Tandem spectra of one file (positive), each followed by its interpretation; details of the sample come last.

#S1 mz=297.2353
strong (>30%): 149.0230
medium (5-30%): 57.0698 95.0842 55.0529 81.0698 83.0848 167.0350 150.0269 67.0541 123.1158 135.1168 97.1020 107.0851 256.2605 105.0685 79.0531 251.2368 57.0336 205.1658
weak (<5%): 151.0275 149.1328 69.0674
Small ions: 135.1168 C10H15+, 123.1158 C9H15+, 107.0851 C8H11+, 97.1020 C7H13+, 83.0848 C6H11+, 81.0698 C6H9+, 67.0541 C5H7+, 57.0698 C4H9+, 57.0336 C3H5O+. No confident formula. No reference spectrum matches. It comes off at 581 s.

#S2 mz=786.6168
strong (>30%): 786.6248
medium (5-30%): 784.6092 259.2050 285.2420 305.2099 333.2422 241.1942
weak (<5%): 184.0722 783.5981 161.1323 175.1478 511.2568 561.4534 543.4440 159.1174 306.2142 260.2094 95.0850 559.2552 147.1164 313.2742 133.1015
Small ions: 161.1323 C12H17+, 159.1174 C12H15+, 147.1164 C11H15+, 133.1015 C10H13+, 95.0850 C7H11+. No confident formula. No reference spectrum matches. It comes off at 659 s.

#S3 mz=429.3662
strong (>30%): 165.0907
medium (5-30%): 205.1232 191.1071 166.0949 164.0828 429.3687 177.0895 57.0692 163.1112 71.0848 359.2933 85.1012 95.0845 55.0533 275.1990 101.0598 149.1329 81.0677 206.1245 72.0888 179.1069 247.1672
Ion C29H49O2+, likely [M+H]+ of C29H48O2; structure open. Class: Prenol lipids. Estimated probability 0.72. It comes off at 723 s.
Annotated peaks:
- 429.3687 = C29H49O2+ precursor
- 359.2933 = C24H39O2+ (C5H10 lost)
- 275.1990 = C18H27O2+
- 205.1232 = C13H17O2+
- 191.1071 = C12H15O2+
- 179.1069 = C11H15O2+
- 165.0907 = C10H13O2+
- 164.0828 = C10H12O2+•
- 163.1112 = C11H15O+
- 149.1329 = C11H17+
- 101.0598 = C5H9O2+
- 95.0845 = C7H11+
- 85.1012 = C6H13+
- 71.0848 = C5H11+
- 57.0692 = C4H9+
- 55.0533 = C4H7+
Ranked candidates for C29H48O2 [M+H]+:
- Cc1c(C)c2c(c(C)c1O)C=CC(C)(CCCC(C)CCCC(C)CCCC(C)C)O2 0.13
- C=C(C)C(CCC(C)CCCC(C)C)CCC1(C)CCc2c(C)c(O)c(C)c(C)c2O1 0.03
- other 0.84

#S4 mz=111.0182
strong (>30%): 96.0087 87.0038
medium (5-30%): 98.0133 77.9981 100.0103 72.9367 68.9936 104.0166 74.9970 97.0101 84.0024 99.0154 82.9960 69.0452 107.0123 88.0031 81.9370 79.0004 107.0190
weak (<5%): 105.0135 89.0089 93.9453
Small ions: 96.0087 C4H2NO2+. No confident formula. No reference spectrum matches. It comes off at 950 s.

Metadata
Source: Taonia atomaria
Instrument: LCMS q-Tof
Preparation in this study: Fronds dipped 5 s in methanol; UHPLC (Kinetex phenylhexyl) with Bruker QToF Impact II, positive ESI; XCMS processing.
This injection: material: algal surface extract; extract: methanol, 5 s dip
Data set: Taonia atomaria surface metabolome 2017 monitoring
MassIVE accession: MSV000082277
